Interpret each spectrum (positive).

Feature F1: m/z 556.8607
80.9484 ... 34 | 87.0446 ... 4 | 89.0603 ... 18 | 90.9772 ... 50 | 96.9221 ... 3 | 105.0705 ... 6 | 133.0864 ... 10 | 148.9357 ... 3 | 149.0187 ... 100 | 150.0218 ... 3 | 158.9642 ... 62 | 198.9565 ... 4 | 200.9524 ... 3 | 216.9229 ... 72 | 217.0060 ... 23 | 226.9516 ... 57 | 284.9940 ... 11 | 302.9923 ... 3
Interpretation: Likely inorganic or metal-containing ion. Estimated probability 0.80. Retention 19.2 min.

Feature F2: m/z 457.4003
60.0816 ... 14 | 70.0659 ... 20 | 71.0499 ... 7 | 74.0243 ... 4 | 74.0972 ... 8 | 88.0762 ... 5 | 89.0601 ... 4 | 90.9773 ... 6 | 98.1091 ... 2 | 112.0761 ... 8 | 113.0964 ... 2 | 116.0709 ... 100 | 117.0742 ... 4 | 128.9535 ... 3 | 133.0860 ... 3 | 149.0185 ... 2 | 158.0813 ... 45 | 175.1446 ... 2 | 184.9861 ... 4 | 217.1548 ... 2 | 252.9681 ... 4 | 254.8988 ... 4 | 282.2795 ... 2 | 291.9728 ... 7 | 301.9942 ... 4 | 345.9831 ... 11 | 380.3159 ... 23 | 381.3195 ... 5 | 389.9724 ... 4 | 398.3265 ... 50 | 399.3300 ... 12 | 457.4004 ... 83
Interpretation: Formula candidates: C26H53N2O4+ (69% of fragment height). If right, neutral C26H52N2O4, [M+H]+. Assuming C26H53N2O4+: main product ions: 398.3265 C23H44NO4+, 380.3159 C23H42NO3+, 158.0813 C7H12NO3+, 116.0709 C5H10NO2+, 112.0761 C6H10NO+, 88.0762 C4H10NO+, 74.0972 C4H12N+, 71.0499 C4H7O+, 70.0659 C4H8N+, 60.0816 C3H10N+. Retention 19.2 min.

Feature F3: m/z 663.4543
55.0300 ... 6 | 57.0707 ... 2 | 73.0291 ... 3 | 89.0602 ... 3 | 90.9771 ... 4 | 128.9539 ... 2 | 136.0620 ... 3 | 149.0186 ... 3 | 158.9639 ... 2 | 226.9513 ... 3 | 254.8997 ... 2 | 322.8863 ... 2 | 383.1414 ... 6 C22H24O4P+ | 439.2032 ... 40 C26H32O4P+ | 440.2062 ... 8 | 495.2659 ... 100 C30H40O4P+ | 496.2690 ... 22 | 551.3287 ... 12 C34H48O4P+ | 552.3309 ... 3
Interpretation: [M+H]+ of C42H63O4P, probably Tris(2,4-di-tert-butylphenyl)phosphate, CC(C)(C)c1ccc(OP(=O)(Oc2ccc(C(C)(C)C)cc2C(C)(C)C)Oc2ccc(C(C)(C)C)cc2C(C)(C)C)c(C(C)(C)C)c1. Estimated probability 0.80. Retention 19.2 min.
Chance of each structure for C42H63O4P [M+H]+: Tris(2,4-di-tert-butylphenyl)phosphate, CC(C)(C)c1ccc(OP(=O)(Oc2ccc(C(C)(C)C)cc2C(C)(C)C)Oc2ccc(C(C)(C)C)cc2C(C)(C)C)c(C(C)(C)C)c1 80%; not listed 20%

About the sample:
Organism or sample type: Mus musculus
Acquired on: Q Exactive Plus
Treatment: untreated control
Dose: 0
Strain: Neuro-2a
Material: cells
Project: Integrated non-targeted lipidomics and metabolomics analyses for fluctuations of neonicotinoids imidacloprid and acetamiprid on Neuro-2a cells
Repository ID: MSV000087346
